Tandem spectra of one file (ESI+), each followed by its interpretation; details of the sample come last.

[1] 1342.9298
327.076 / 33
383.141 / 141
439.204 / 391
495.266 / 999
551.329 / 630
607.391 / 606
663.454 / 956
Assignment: The ion is C84H130NO8P2+. Another ion of the same compound would help confirm this. Some main peaks are unassigned, so the spectrum may be mixed. Elutes at 357 s.

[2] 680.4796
327.078 / 87 C18H16O4P+
383.141 / 263 C22H24O4P+
439.203 / 534 C26H32O4P+
495.266 / 999 C30H40O4P+
551.329 / 546 C34H48O4P+
607.391 / 511 C38H56O4P+ (loss of C4H11N)
663.454 / 381 C42H64O4P+ (loss of NH3)
Assignment: [M+NH4]+ of C42H63O4P, probably Tris(2,4-di-tert-butylphenyl)phosphate, CC(C)(C)c1ccc(OP(=O)(Oc2ccc(C(C)(C)C)cc2C(C)(C)C)Oc2ccc(C(C)(C)C)cc2C(C)(C)C)c(C(C)(C)C)c1. (p = 0.84). Elutes at 351 s.
Structure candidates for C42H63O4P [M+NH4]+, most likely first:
Tris(2,4-di-tert-butylphenyl)phosphate, CC(C)(C)c1ccc(OP(=O)(Oc2ccc(C(C)(C)C)cc2C(C)(C)C)Oc2ccc(C(C)(C)C)cc2C(C)(C)C)c(C(C)(C)C)c1 0.84
something else 0.16

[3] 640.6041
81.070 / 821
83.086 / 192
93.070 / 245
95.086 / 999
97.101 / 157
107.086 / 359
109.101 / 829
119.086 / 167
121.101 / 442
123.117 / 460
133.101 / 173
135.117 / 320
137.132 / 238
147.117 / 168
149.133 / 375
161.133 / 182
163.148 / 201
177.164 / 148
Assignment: Candidate ion formulas, none certain: C43H78NO2+, score 0.75. Under C43H78NO2+: assigned ions: 177.164 C13H21+, 163.148 C12H19+, 161.133 C12H17+, 149.133 C11H17+, 147.117 C11H15+, 137.132 C10H17+, 135.117 C10H15+, 133.101 C10H13+, 123.117 C9H15+, 121.101 C9H13+, 119.086 C9H11+, 109.101 C8H13+, 107.086 C8H11+, 97.101 C7H13+, 95.086 C7H11+, 93.070 C7H9+, 83.086 C6H11+, 81.070 C6H9+. Elutes at 362 s.

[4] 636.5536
83.086 / 257 C6H11+
85.101 / 420 C6H13+
89.060 / 285
95.086 / 257 C7H11+
97.101 / 296 C7H13+
117.091 / 259 C6H13O2+
149.096 / 378 C10H13O+
191.107 / 340 C12H15O2+
249.185 / 292 C16H25O2+
265.180 / 302 C16H25O3+
275.164 / 336 C17H23O3+
283.263 / 999 C18H35O2+
309.279 / 920 C20H37O2+
517.463 / 484 C34H61O3+
518.466 / 524
519.476 / 636 C34H63O3+
601.520 / 757 C39H69O4+ (loss of H2O + NH3)
619.531 / 263 C39H71O5+ (loss of NH3)
Assignment: Ion formula probably C39H74NO5+. This scan alone may not settle the call. (p = 0.68). Elutes at 360 s.

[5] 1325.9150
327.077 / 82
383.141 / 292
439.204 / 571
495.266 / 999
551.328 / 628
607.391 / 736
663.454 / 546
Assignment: The ion is C84H127O8P2+. Another ion of the same compound would help confirm this. Some main peaks are unassigned, so the spectrum may be mixed. Elutes at 355 s.

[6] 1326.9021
327.079 / 98
383.141 / 247 C29H19O+
384.144 / 88
439.203 / 512 C33H27O+
440.207 / 221
495.266 / 999 C37H35O+
496.269 / 498
551.329 / 456
552.332 / 307
607.391 / 421
608.395 / 342
663.454 / 257
664.457 / 274
Assignment: Ion C72H128NO20+, likely [2M+NH4]+ of C36H62O10; structure open. Another ion of the same compound would help confirm this. (p = 0.79). Elutes at 354 s.

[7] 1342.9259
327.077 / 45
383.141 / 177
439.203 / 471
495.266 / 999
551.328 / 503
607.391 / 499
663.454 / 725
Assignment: The ion is C84H130NO8P2+. Another ion of the same compound would help confirm this. Some main peaks are unassigned, so the spectrum may be mixed. Elutes at 355 s.

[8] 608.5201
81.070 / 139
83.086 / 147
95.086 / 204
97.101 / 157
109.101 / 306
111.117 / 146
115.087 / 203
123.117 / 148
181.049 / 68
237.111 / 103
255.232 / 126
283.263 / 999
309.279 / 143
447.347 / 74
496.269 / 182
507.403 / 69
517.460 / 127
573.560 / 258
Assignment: Small ions: 123.117 C9H15+, 115.087 C5H11N2O+, 111.117 C8H15+, 109.101 C8H13+, 97.101 C7H13+, 95.086 C7H11+, 83.086 C6H11+, 81.070 C6H9+. Elutes at 359 s.

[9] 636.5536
121.101 / 125 C9H13+
147.117 / 159 C11H15+
165.128 / 616 C11H17O+
191.107 / 160 C12H15O2+
203.180 / 148 C15H23+
209.117 / 112 C12H17O3+
247.169 / 165 C16H23O2+
249.185 / 999 C16H25O2+
265.180 / 750 C16H25O3+
275.164 / 245 C17H23O3+
277.178 / 120 C17H25O3+
283.263 / 327 C18H35O2+
309.279 / 243 C20H37O2+
331.227 / 114 C21H31O3+
349.237 / 234 C21H33O4+
517.464 / 150 C34H61O3+
519.481 / 153
573.528 / 124 C38H69O3+ (loss of CH5NO2)
Assignment: Ion C39H74NO5+, likely [M+NH4]+ of C39H70O5; structure open. This scan alone may not settle the call. (p = 0.73). Elutes at 370 s.

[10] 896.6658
204.175 / 288 C14H22N+
222.185 / 47 C14H24NO+
283.262 / 225 C18H35O2+
302.151 / 999
896.673 / 207 C45H95NNaO14+ (precursor)
Assignment: Ion formula probably C45H95NNaO14+. Another ion of the same compound would help confirm this. (p = 0.68). Elutes at 365 s.

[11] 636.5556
121.101 / 194 C9H13+
133.101 / 233 C10H13+
135.117 / 164 C10H15+
149.096 / 279 C10H13O+
163.112 / 213 C11H15O+
165.127 / 312 C11H17O+
191.107 / 180 C12H15O2+
219.175 / 161 C15H23O+
247.169 / 216 C16H23O2+
249.185 / 306 C16H25O2+
277.180 / 245 C17H25O3+
463.415 / 291 C30H55O3+
517.461 / 507 C34H61O3+
519.477 / 999 C34H63O3+
529.462 / 279
547.472 / 274 C35H63O4+ (loss of C4H11NO)
573.524 / 140 C38H69O3+ (loss of CH5NO2)
601.518 / 179 C39H69O4+ (loss of H2O + NH3)
Assignment: Ion C39H74NO5+, likely [M+NH4]+ of C39H70O5; structure open. This scan alone may not settle the call. (p = 0.76). Elutes at 366 s.

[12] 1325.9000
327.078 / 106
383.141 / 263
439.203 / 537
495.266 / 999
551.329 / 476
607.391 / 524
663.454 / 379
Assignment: [2M+H]+ of C42H63O4P, probably Tris(2,4-di-tert-butylphenyl)phosphate, CC(C)(C)c1ccc(OP(=O)(Oc2ccc(C(C)(C)C)cc2C(C)(C)C)Oc2ccc(C(C)(C)C)cc2C(C)(C)C)c(C(C)(C)C)c1. Another ion of the same compound would help confirm this. (p = 0.74). Elutes at 353 s.

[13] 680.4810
81.070 / 34
95.086 / 42 C7H11+
109.102 / 38
177.091 / 24
181.049 / 20
237.112 / 30
327.077 / 84 C18H16O4P+
383.141 / 254 C22H24O4P+
383.316 / 80
407.315 / 48
439.203 / 481 C26H32O4P+
495.266 / 999 C30H40O4P+
551.329 / 491 C34H48O4P+
575.506 / 46
607.391 / 514 C38H56O4P+ (loss of C4H11N)
663.454 / 366 C42H64O4P+ (loss of NH3)
Assignment: [M+NH4]+ of C42H63O4P, probably Tris(2,4-di-tert-butylphenyl)phosphate, CC(C)(C)c1ccc(OP(=O)(Oc2ccc(C(C)(C)C)cc2C(C)(C)C)Oc2ccc(C(C)(C)C)cc2C(C)(C)C)c(C(C)(C)C)c1. (p = 0.83). Elutes at 375 s.
Structure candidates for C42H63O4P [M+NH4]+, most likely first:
Tris(2,4-di-tert-butylphenyl)phosphate, CC(C)(C)c1ccc(OP(=O)(Oc2ccc(C(C)(C)C)cc2C(C)(C)C)Oc2ccc(C(C)(C)C)cc2C(C)(C)C)c(C(C)(C)C)c1 0.83
something else 0.17

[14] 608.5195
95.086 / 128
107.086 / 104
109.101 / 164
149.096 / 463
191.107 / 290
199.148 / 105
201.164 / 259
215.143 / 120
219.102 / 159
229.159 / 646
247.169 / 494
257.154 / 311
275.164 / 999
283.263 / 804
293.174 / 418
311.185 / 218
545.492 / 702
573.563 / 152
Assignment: Small ions: 109.101 C8H13+, 107.086 C8H11+, 95.086 C7H11+. Elutes at 370 s.

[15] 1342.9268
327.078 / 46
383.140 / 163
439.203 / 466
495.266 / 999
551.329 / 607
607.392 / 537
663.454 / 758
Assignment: The ion is C84H130NO8P2+. Another ion of the same compound would help confirm this. Some main peaks are unassigned, so the spectrum may be mixed. Elutes at 358 s.

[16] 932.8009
79.054 / 176 C6H7+
81.070 / 699 C6H9+
83.086 / 151 C6H11+
91.054 / 76 C7H7+
93.070 / 235 C7H9+
95.086 / 440 C7H11+
97.101 / 160 C7H13+
107.085 / 152 C8H11+
109.101 / 276 C8H13+
119.086 / 174 C9H11+
121.101 / 180 C9H13+
123.117 / 157 C9H15+
133.101 / 88 C10H13+
149.133 / 136 C11H17+
263.237 / 153 C18H31O+
337.272 / 183 C21H37O3+
599.504 / 999 C39H67O4+
879.743 / 547 C57H99O6+ (loss of 2 H2O + NH3)
Assignment: Ion formula probably C57H106NO8+. Elutes at 371 s.

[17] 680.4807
327.078 / 88 C18H16O4P+
383.141 / 261 C22H24O4P+
439.203 / 530 C26H32O4P+
495.266 / 999 C30H40O4P+
551.328 / 517 C34H48O4P+
607.391 / 514 C38H56O4P+ (loss of C4H11N)
663.454 / 313 C42H64O4P+ (loss of NH3)
Assignment: [M+NH4]+ of C42H63O4P, probably Tris(2,4-di-tert-butylphenyl)phosphate, CC(C)(C)c1ccc(OP(=O)(Oc2ccc(C(C)(C)C)cc2C(C)(C)C)Oc2ccc(C(C)(C)C)cc2C(C)(C)C)c(C(C)(C)C)c1. (p = 0.84). Elutes at 362 s.
Structure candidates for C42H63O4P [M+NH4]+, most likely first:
Tris(2,4-di-tert-butylphenyl)phosphate, CC(C)(C)c1ccc(OP(=O)(Oc2ccc(C(C)(C)C)cc2C(C)(C)C)Oc2ccc(C(C)(C)C)cc2C(C)(C)C)c(C(C)(C)C)c1 0.84
something else 0.16

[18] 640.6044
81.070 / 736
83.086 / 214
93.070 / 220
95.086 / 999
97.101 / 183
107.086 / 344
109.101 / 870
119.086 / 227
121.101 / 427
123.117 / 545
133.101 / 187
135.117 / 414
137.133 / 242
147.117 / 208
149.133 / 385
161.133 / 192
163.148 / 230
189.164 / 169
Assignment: Candidate ion formulas, none certain: C43H78NO2+, score 0.75. Under C43H78NO2+: peaks explained: 189.164 C14H21+, 163.148 C12H19+, 161.133 C12H17+, 149.133 C11H17+, 147.117 C11H15+, 137.133 C10H17+, 135.117 C10H15+, 133.101 C10H13+, 123.117 C9H15+, 121.101 C9H13+, 119.086 C9H11+, 109.101 C8H13+, 107.086 C8H11+, 97.101 C7H13+, 95.086 C7H11+, 93.070 C7H9+, 83.086 C6H11+, 81.070 C6H9+. Elutes at 368 s.

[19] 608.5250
81.070 / 77 C6H9+
83.086 / 122 C6H11+
95.086 / 150 C7H11+
97.101 / 112 C7H13+
109.101 / 191 C8H13+
121.101 / 73 C9H13+
123.117 / 124 C9H15+
149.096 / 87 C10H13O+
229.159 / 106 C16H21O+
237.113 / 70 C13H17O4+
247.169 / 76 C16H23O2+
255.232 / 79 C16H31O2+
275.165 / 162 C17H23O3+
282.279 / 85 C18H36NO+
283.263 / 999 C18H35O2+
293.174 / 73 C17H25O4+
545.491 / 130 C36H65O3+ (loss of CH5NO2)
573.559 / 212
Assignment: Ion formula probably C37H70NO5+. (p = 0.58). Elutes at 365 s.

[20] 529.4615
83.086 / 22
85.101 / 127 C6H13+
97.101 / 47 C7H13+
107.049 / 91 C7H7O+
149.060 / 157 C9H9O2+
163.112 / 59 C11H15O+
165.055 / 43 C9H9O3+
167.070 / 69 C9H11O3+
179.107 / 121 C11H15O2+
219.175 / 842 C15H23O+
233.190 / 128 C16H25O+
235.169 / 999 C15H23O2+
259.170 / 23
417.337 / 59 C27H45O3+
447.348 / 56
487.452 / 322 C33H59O2+ (loss of C2H2O)
529.462 / 564 C35H61O3+ (precursor)
Assignment: Ion formula probably C35H61O3+. (p = 0.69). Elutes at 352 s.
Structure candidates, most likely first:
CCCCCCCCCCCCCCCCCCOC(=O)CC(O)c1cc(C(C)(C)C)c(O)c(C(C)(C)C)c1 as [M+H-H2O]+ 0.30
CCCCCCCCCCCCCCCCCCOC(=O)C=Cc1cc(C(C)(C)C)c(O)c(C(C)(C)C)c1 as [M+H]+ 0.12
something else 0.58

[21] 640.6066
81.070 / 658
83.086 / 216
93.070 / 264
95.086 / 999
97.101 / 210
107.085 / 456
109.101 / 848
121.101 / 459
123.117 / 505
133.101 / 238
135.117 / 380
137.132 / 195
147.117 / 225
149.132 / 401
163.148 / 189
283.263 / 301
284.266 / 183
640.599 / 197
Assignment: Candidate ion formulas, none certain: C43H78NO2+, score 0.71. Top candidate: [M+NH4]+ of C43H74O2. Under C43H78NO2+: peaks explained: 283.263 C18H35O2+, 163.148 C12H19+, 149.132 C11H17+, 147.117 C11H15+, 137.132 C10H17+, 135.117 C10H15+, 133.101 C10H13+, 123.117 C9H15+, 121.101 C9H13+, 109.101 C8H13+, 107.085 C8H11+, 97.101 C7H13+, 95.086 C7H11+, 93.070 C7H9+, 83.086 C6H11+, 81.070 C6H9+. Elutes at 373 s.

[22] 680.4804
81.070 / 23
95.086 / 20
327.078 / 87 C18H16O4P+
383.141 / 257 C22H24O4P+
383.315 / 26
439.204 / 513 C26H32O4P+
495.266 / 999 C30H40O4P+
551.328 / 497 C34H48O4P+
607.391 / 479 C38H56O4P+ (loss of C4H11N)
663.454 / 361 C42H64O4P+ (loss of NH3)
Assignment: [M+NH4]+ of C42H63O4P, probably Tris(2,4-di-tert-butylphenyl)phosphate, CC(C)(C)c1ccc(OP(=O)(Oc2ccc(C(C)(C)C)cc2C(C)(C)C)Oc2ccc(C(C)(C)C)cc2C(C)(C)C)c(C(C)(C)C)c1. (p = 0.84). Elutes at 368 s.
Structure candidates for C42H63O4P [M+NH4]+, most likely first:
Tris(2,4-di-tert-butylphenyl)phosphate, CC(C)(C)c1ccc(OP(=O)(Oc2ccc(C(C)(C)C)cc2C(C)(C)C)Oc2ccc(C(C)(C)C)cc2C(C)(C)C)c(C(C)(C)C)c1 0.84
something else 0.16

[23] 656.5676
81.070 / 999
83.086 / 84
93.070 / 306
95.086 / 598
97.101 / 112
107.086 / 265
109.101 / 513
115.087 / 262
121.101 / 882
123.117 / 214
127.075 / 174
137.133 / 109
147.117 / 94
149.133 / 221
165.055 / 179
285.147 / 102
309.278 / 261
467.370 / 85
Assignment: Small ions: 149.133 C11H17+, 147.117 C11H15+, 137.133 C10H17+, 123.117 C9H15+, 121.101 C9H13+, 115.087 C5H11N2O+, 109.101 C8H13+, 107.086 C8H11+, 97.101 C7H13+, 95.086 C7H11+, 93.070 C7H9+, 83.086 C6H11+, 81.070 C6H9+. Elutes at 370 s.

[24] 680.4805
327.078 / 102 C18H16O4P+
383.141 / 282 C22H24O4P+
439.203 / 545 C26H32O4P+
495.266 / 999 C30H40O4P+
551.329 / 516 C34H48O4P+
607.391 / 486 C38H56O4P+ (loss of C4H11N)
663.454 / 354 C42H64O4P+ (loss of NH3)
Assignment: [M+NH4]+ of C42H63O4P, probably Tris(2,4-di-tert-butylphenyl)phosphate, CC(C)(C)c1ccc(OP(=O)(Oc2ccc(C(C)(C)C)cc2C(C)(C)C)Oc2ccc(C(C)(C)C)cc2C(C)(C)C)c(C(C)(C)C)c1. (p = 0.84). Elutes at 356 s.
Structure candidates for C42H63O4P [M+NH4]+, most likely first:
Tris(2,4-di-tert-butylphenyl)phosphate, CC(C)(C)c1ccc(OP(=O)(Oc2ccc(C(C)(C)C)cc2C(C)(C)C)Oc2ccc(C(C)(C)C)cc2C(C)(C)C)c(C(C)(C)C)c1 0.84
something else 0.16

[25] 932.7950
79.054 / 143 C6H7+
81.070 / 398 C6H9+
83.086 / 138 C6H11+
91.054 / 55 C7H7+
93.070 / 147 C7H9+
95.086 / 446 C7H11+
97.101 / 107 C7H13+
107.086 / 164 C8H11+
109.101 / 231 C8H13+
121.101 / 160 C9H13+
123.117 / 116 C9H15+
133.101 / 147 C10H13+
135.117 / 146 C10H15+
261.221 / 88 C18H29O+
263.237 / 108 C18H31O+
337.273 / 118 C21H37O3+
599.504 / 999 C39H67O4+
879.745 / 510 C57H99O6+ (loss of 2 H2O + NH3)
Assignment: Ion formula probably C57H106NO8+. Elutes at 373 s.

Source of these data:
MS platform: Q-Exactive
Study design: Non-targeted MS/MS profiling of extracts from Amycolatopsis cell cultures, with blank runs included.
Run type: blank
Method: Q-Exactive LC-MS/MS
Data set: Amycolatopsis Extracts
Tags: Amycolatopsis, LC-MS/MS, extracts
Accession: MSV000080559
